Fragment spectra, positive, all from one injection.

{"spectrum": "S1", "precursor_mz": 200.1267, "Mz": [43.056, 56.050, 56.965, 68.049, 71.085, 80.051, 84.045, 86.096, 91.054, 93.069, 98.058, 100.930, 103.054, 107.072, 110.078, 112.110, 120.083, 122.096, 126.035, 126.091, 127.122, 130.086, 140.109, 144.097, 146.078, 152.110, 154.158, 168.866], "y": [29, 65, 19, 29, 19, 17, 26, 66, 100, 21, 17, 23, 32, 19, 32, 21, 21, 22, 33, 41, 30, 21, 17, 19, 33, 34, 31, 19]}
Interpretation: Ion formula probably C10H18NO3+. The call may need more than this one scan. Estimated probability 0.56.
Peak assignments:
  130.086 C6H12NO2+ loss of C4H6O
  126.091 C7H12NO+ loss of C3H6O2
  122.096 C8H12N+ loss of C2H6O3
  107.072 C7H9N+•
  103.054 C8H7+ loss of C2H11NO3
  93.069 C7H9+
  91.054 C7H7+
  86.096 C5H12N+
  84.045 C4H6NO+
  71.085 C5H11+
  68.049 C4H6N+
  56.050 C3H6N+

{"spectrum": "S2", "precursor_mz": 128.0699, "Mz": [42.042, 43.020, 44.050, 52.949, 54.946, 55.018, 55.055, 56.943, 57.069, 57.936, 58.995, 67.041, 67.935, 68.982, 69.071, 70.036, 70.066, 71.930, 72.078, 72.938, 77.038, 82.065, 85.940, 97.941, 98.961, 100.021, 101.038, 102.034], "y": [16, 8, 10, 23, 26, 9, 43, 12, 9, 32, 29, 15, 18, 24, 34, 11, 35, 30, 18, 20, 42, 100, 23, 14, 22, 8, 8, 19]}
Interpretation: Ion formula probably C6H10NO2+. Some main peaks are unassigned, so the spectrum may be mixed.

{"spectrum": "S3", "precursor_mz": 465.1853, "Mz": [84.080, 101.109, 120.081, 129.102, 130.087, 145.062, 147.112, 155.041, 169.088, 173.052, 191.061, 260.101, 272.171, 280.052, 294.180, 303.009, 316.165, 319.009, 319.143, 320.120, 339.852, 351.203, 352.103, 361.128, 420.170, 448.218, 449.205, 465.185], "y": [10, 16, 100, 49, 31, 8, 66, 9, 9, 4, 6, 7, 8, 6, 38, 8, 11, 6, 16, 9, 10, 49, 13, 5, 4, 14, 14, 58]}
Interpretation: By mass alone: 130.087 C6H12NO2+, 120.081 C8H10N+, 84.080 C5H10N+. Often a marker: 120.081 (phenylalanine immonium); isomers are possible.

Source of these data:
Source: Homo sapiens
MS platform: 6545 Q-TOF LC/MS
Title: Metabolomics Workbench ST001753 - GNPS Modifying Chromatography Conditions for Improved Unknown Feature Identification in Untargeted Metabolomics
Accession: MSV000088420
